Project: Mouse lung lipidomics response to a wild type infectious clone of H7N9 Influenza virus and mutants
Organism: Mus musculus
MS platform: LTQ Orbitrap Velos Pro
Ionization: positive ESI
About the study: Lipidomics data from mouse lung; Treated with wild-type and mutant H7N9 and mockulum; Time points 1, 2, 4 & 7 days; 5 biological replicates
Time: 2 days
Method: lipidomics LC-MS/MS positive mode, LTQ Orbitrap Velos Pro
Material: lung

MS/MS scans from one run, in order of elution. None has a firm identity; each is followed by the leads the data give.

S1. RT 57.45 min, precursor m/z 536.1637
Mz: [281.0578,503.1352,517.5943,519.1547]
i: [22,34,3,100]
Reads as siloxane background ion. This scan alone may not settle the call.

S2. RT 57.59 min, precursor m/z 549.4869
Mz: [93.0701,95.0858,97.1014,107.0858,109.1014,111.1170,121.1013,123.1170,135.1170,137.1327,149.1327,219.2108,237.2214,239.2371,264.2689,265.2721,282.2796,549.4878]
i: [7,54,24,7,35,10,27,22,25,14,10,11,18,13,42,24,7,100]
Likely formula C35H66O5 ([M+H-H2O]+, ion C35H65O4+). This scan alone may not settle the call.
Peak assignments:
  m/z 549.4878 C35H65O4+ (precursor)
  m/z 239.2371 C16H31O+
  m/z 237.2214 C16H29O+
  m/z 219.2108 C16H27+
  m/z 149.1327 C11H17+
  m/z 137.1327 C10H17+
  m/z 135.1170 C10H15+
  m/z 123.1170 C9H15+
  m/z 121.1013 C9H13+
  m/z 111.1170 C8H15+
  m/z 109.1014 C8H13+
  m/z 107.0858 C8H11+
  m/z 97.1014 C7H13+
  m/z 95.0858 C7H11+
  m/z 93.0701 C7H9+

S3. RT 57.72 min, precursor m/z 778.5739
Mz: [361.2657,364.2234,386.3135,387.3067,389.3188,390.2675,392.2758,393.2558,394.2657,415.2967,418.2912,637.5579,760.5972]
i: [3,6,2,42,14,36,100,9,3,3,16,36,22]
Tentative composition C45H81NO7P+.

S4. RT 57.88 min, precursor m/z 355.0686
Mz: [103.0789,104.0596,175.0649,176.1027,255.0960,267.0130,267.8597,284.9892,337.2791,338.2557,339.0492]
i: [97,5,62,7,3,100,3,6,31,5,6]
Reads as siloxane background ion. This scan alone may not settle the call.

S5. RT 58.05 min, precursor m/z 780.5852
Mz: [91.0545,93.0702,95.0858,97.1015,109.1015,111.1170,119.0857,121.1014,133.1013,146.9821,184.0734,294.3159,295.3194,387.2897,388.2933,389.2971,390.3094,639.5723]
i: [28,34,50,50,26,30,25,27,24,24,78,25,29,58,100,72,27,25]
Fragments with one fitting formula: 133.1013 C10H13+, 121.1014 C9H13+, 119.0857 C9H11+, 111.1170 C8H15+, 109.1015 C8H13+, 97.1015 C7H13+, 95.0858 C7H11+, 93.0702 C7H9+, 91.0545 C7H7+. Often a marker: 91.0545 (benzyl or tropylium); isomers are possible.

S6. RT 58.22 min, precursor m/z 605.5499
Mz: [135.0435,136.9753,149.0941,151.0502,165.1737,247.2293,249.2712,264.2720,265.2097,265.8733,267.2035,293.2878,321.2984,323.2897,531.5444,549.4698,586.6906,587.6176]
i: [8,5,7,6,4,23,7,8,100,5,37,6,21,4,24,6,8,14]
Composition C39H73O4+; not identified further. This scan alone may not settle the call.

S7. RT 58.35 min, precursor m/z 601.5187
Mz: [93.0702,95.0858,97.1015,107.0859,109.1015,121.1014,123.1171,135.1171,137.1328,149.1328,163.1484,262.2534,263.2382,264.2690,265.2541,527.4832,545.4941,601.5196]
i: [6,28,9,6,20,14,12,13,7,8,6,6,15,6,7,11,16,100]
Tentative composition C39H69O4+.
Peak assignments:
  m/z 601.5196 C39H69O4+ (precursor)
  m/z 545.4941 C36H65O3+ (loss of C3H4O)
  m/z 527.4832 C36H63O2+ (loss of C3H6O2)
  m/z 265.2541 C18H33O+
  m/z 263.2382 C18H31O+
  m/z 163.1484 C12H19+
  m/z 149.1328 C11H17+
  m/z 137.1328 C10H17+
  m/z 135.1171 C10H15+
  m/z 123.1171 C9H15+
  m/z 121.1014 C9H13+
  m/z 109.1015 C8H13+
  m/z 107.0859 C8H11+
  m/z 97.1015 C7H13+
  m/z 95.0858 C7H11+
  m/z 93.0702 C7H9+

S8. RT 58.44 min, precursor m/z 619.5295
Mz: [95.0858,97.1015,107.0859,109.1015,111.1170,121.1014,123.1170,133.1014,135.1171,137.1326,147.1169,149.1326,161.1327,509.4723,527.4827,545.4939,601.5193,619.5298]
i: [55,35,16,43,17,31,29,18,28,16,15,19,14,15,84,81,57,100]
Likely formula C39H70O5 ([M+H]+, ion C39H71O5+).
Peak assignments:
  m/z 619.5298 C39H71O5+ (precursor)
  m/z 601.5193 C39H69O4+ (loss of H2O)
  m/z 545.4939 C36H65O3+ (loss of C3H6O2)
  m/z 527.4827 C36H63O2+ (loss of C3H8O3)
  m/z 509.4723 C36H61O+
  m/z 161.1327 C12H17+
  m/z 149.1326 C11H17+
  m/z 147.1169 C11H15+
  m/z 137.1326 C10H17+
  m/z 135.1171 C10H15+
  m/z 133.1014 C10H13+
  m/z 123.1170 C9H15+
  m/z 121.1014 C9H13+
  m/z 111.1170 C8H15+
  m/z 109.1015 C8H13+
  m/z 107.0859 C8H11+
  m/z 97.1015 C7H13+
  m/z 95.0858 C7H11+

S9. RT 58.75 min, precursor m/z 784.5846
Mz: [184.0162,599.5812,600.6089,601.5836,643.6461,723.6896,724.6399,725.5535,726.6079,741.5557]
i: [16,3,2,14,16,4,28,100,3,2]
Tentative composition C44H83NO8P+. This scan alone may not settle the call.

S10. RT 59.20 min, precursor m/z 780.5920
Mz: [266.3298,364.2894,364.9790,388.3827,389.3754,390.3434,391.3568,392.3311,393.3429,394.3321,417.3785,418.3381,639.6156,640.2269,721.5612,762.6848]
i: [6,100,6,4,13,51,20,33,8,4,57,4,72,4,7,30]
Composition C45H83NO7P+; not identified further. Class: Glycerophospholipids. This scan alone may not settle the call.
Peak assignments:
  m/z 391.3568 C26H47O2+

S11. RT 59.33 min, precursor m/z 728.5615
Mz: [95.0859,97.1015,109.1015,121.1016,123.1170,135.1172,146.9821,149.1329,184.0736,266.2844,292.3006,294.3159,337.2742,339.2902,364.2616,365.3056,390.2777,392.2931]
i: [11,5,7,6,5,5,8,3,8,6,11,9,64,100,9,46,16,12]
Tentative composition C41H79NO7P+. Class: Glycerophospholipids.
Peak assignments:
  m/z 392.2931 C20H43NO4P+
  m/z 390.2777 C20H41NO4P+
  m/z 365.3056 C23H41O3+
  m/z 364.2616 C18H39NO4P+
  m/z 339.2902 C21H39O3+
  m/z 337.2742 C21H37O3+
  m/z 294.3159 C20H40N+
  m/z 292.3006 C20H38N+
  m/z 266.2844 C18H36N+
  m/z 184.0736 C5H15NO4P+
  m/z 135.1172 C10H15+
  m/z 123.1170 C9H15+
  m/z 121.1016 C9H13+
  m/z 109.1015 C8H13+
  m/z 97.1015 C7H13+
  m/z 95.0859 C7H11+

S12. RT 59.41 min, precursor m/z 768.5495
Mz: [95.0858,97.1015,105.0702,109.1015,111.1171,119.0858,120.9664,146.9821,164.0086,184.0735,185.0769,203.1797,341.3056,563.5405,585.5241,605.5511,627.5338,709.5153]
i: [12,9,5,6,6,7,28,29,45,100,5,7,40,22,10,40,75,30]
Neutral losses: C2H8NO4P to 627.5338. Fragments with one fitting formula: 119.0858 C9H11+, 111.1171 C8H15+, 109.1015 C8H13+, 97.1015 C7H13+, 95.0858 C7H11+.

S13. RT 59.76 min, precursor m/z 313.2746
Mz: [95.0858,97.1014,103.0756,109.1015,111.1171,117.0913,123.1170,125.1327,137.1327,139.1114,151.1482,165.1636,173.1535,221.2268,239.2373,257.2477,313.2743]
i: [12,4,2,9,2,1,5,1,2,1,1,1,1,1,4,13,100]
Probably MG 16:0, C19H38O4, as [M+H-H2O]+.
Peak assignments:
  m/z 313.2743 C19H37O3+ (precursor)
  m/z 257.2477 C16H33O2+ (loss of C3H4O)
  m/z 239.2373 C16H31O+ (loss of C3H6O2)
  m/z 221.2268 C16H29+ (loss of C3H8O3)
  m/z 165.1636 C12H21+
  m/z 151.1482 C11H19+
  m/z 137.1327 C10H17+
  m/z 125.1327 C9H17+
  m/z 123.1170 C9H15+
  m/z 117.0913 C6H13O2+
  m/z 111.1171 C8H15+
  m/z 109.1015 C8H13+
  m/z 103.0756 C5H11O2+
  m/z 97.1014 C7H13+
  m/z 95.0858 C7H11+

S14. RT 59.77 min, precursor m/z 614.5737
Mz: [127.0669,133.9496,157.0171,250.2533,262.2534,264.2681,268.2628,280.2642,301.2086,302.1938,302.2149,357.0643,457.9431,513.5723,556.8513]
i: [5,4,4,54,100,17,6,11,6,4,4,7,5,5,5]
Tentative composition C37H76NO5+. This scan alone may not settle the call.
Peak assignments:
  m/z 280.2642 C18H34NO+
  m/z 268.2628 C17H34NO+
  m/z 264.2681 C18H34N+
  m/z 262.2534 C18H32N+
  m/z 250.2533 C17H32N+

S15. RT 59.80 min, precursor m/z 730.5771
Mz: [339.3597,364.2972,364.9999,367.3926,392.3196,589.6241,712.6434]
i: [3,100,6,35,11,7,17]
Composition C41H81NO7P+; not identified further. Class: Glycerophospholipids. This scan alone may not settle the call.
Peak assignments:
  m/z 367.3926 C25H51O+
  m/z 364.2972 C19H43NO3P+

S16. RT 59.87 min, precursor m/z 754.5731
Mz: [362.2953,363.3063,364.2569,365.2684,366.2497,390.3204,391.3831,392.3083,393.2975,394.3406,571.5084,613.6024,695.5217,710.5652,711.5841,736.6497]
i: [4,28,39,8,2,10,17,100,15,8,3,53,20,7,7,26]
Tentative composition C43H81NO7P+. This scan alone may not settle the call.

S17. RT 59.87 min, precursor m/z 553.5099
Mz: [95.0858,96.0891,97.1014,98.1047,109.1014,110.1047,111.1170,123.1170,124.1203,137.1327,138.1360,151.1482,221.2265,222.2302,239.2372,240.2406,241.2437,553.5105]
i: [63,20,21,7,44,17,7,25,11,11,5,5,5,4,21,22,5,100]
Fragments with one fitting formula: 151.1482 C11H19+, 137.1327 C10H17+, 123.1170 C9H15+, 111.1170 C8H15+, 109.1014 C8H13+, 97.1014 C7H13+, 95.0858 C7H11+.

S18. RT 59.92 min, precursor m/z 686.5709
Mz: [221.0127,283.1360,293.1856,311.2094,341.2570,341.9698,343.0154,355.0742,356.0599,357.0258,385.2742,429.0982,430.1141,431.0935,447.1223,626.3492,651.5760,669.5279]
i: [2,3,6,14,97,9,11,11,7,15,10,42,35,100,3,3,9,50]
Tentative composition C43H76NO5+. Much of the strong signal is not assigned to this ion.

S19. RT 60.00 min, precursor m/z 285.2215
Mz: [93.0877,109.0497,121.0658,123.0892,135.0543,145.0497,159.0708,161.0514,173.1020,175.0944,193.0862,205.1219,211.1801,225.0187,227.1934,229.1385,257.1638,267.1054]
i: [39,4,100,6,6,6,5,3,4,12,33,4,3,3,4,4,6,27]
Composition C20H29O+; not identified further. This scan alone may not settle the call. Much of the strong signal is not assigned to this ion.

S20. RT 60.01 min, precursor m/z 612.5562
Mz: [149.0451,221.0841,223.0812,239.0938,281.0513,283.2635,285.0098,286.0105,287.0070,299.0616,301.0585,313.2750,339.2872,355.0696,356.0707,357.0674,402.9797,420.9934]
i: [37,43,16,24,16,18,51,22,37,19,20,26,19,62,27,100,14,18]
Not annotated.

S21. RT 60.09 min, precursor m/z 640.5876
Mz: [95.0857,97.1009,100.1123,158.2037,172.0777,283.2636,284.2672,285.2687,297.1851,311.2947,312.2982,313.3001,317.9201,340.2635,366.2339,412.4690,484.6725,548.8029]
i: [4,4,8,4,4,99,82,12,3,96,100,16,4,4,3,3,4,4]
Composition C39H78NO5+; not identified further.

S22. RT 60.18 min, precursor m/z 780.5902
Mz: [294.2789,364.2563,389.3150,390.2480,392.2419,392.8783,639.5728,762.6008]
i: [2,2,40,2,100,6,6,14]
Composition C45H83NO7P+; not identified further. This scan alone may not settle the call.

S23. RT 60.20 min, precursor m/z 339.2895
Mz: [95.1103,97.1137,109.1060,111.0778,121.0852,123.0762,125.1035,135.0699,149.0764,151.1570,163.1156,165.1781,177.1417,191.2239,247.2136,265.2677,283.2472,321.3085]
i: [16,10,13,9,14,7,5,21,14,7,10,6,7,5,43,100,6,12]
Composition C21H39O3+; not identified further. This scan alone may not settle the call. Much of the strong signal is not assigned to this ion.

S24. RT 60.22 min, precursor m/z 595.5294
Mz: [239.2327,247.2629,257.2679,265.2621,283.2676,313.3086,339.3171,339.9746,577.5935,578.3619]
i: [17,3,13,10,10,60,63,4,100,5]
Composition C37H71O5+; not identified further. This scan alone may not settle the call. Much of the strong signal is not assigned to this ion.

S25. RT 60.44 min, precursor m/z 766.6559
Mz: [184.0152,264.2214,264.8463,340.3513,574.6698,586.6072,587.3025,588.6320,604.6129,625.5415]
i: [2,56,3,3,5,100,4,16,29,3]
Composition C46H88NO7+; not identified further. This scan alone may not settle the call.
